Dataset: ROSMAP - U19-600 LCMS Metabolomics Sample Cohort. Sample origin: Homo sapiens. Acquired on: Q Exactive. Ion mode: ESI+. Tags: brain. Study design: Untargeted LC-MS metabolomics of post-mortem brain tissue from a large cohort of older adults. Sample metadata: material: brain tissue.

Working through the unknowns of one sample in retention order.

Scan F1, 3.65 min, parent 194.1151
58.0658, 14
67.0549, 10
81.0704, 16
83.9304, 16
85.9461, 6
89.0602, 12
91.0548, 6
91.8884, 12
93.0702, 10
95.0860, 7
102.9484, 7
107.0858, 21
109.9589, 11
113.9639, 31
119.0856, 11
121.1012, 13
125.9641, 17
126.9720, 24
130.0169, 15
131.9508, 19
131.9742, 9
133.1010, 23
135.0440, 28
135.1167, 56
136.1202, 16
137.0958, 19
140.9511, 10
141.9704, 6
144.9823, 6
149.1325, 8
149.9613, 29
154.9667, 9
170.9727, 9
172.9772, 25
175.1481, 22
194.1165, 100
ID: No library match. No formula scored well. Low-mass fragments fit 95.0860 C7H11+, 89.0602 C4H9O2+, 81.0704 C6H9+. Often a marker: 89.0602 (polyethylene glycol unit); isomers are possible.

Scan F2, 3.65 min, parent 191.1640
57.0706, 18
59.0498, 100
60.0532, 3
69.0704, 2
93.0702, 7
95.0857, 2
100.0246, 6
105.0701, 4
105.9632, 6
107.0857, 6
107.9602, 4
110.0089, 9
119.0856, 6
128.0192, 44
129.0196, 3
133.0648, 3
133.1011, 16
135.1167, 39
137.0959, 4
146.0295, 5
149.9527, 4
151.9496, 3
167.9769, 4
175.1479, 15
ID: Ion C10H23O3+, likely [M+H]+ of C10H22O3; structure open. Class: Organooxygen compounds. (p = 0.86).
Peaks:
  107.0857 C8H11+ loss of C2H12O3
  93.0702 C7H9+ loss of C3H14O3
  59.0498 C3H7O+
  57.0706 C4H9+
Possible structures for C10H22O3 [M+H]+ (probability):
  1-(1-butoxypropan-2-yloxy)propan-2-ol, CCCCOCC(C)OCC(C)O (0.17)
  other (0.83)

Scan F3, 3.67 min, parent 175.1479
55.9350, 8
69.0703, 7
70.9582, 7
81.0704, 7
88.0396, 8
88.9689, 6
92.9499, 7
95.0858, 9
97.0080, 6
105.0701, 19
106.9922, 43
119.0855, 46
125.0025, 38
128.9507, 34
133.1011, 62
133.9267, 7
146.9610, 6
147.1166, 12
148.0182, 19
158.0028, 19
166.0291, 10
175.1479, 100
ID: Composition C13H19+; not identified further. A better scan would help confirm this.

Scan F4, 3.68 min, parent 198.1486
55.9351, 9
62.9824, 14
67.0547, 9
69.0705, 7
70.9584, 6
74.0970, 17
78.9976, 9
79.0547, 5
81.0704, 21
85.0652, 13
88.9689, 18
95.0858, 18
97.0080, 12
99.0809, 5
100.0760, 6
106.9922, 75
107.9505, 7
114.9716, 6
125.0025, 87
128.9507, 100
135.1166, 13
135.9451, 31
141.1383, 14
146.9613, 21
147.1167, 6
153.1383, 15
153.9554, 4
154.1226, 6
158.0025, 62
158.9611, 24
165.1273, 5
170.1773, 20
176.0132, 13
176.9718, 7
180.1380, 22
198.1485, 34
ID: Composition C11H20NO2+; not identified further. A better scan would help confirm this. Much of the strong signal is not assigned to this ion.

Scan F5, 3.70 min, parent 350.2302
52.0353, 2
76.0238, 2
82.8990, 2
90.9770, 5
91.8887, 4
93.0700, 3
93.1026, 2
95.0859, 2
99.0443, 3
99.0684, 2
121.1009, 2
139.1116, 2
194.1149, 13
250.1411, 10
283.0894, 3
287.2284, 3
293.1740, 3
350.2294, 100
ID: Best ion formula, uncertain: C18H33NNaO4+. A better scan would help confirm this. (p = 0.83).
Peaks:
  350.2294 C18H33NNaO4+ precursor
  250.1411 C12H21NNaO3+
  194.1149 C9H17NNaO2+
  139.1116 C9H15O+
  121.1009 C9H13+
  99.0443 C5H7O2+
  95.0859 C7H11+
  93.0700 C7H9+

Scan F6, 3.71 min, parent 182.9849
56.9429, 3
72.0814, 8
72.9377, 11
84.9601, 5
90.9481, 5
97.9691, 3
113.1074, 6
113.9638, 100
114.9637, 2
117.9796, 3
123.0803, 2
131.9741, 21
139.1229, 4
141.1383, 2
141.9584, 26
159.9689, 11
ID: Reads as inorganic or metal-containing ion. (p = 0.80)

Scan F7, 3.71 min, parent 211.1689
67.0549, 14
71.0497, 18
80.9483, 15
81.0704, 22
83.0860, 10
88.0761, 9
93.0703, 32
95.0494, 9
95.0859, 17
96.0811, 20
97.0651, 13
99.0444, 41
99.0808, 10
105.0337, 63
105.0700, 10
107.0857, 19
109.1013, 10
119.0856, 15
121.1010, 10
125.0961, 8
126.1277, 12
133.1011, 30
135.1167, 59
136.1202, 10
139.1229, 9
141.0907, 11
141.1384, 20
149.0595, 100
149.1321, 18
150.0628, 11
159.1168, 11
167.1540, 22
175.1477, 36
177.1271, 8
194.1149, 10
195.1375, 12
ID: Ion C13H23O2+, likely [M+H]+ of C13H22O2; structure open. (p = 0.94).
Peaks:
  195.1375 C12H19O2+ loss of CH4
  177.1271 C12H17O+ loss of CH6O
  175.1477 C13H19+ loss of 2 H2O
  159.1168 C12H15+ loss of CH8O2
  149.1321 C11H17+ loss of C2H6O2
  141.0907 C8H13O2+ loss of C5H10
  135.1167 C10H15+ loss of C3H8O2
  133.1011 C10H13+ loss of C3H10O2
  125.0961 C8H13O+ loss of C5H10O
  121.1010 C9H13+ loss of C4H10O2
  109.1013 C8H13+
  107.0857 C8H11+
  105.0700 C8H9+
  99.0808 C6H11O+
  99.0444 C5H7O2+
  97.0651 C6H9O+
  95.0859 C7H11+
  95.0494 C6H7O+
  93.0703 C7H9+
  83.0860 C6H11+
  81.0704 C6H9+
  71.0497 C4H7O+
  67.0549 C5H7+

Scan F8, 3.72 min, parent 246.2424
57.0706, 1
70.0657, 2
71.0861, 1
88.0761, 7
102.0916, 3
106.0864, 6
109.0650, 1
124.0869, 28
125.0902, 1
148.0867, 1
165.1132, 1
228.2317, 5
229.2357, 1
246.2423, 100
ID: Composition C14H32NO2+; not identified further.
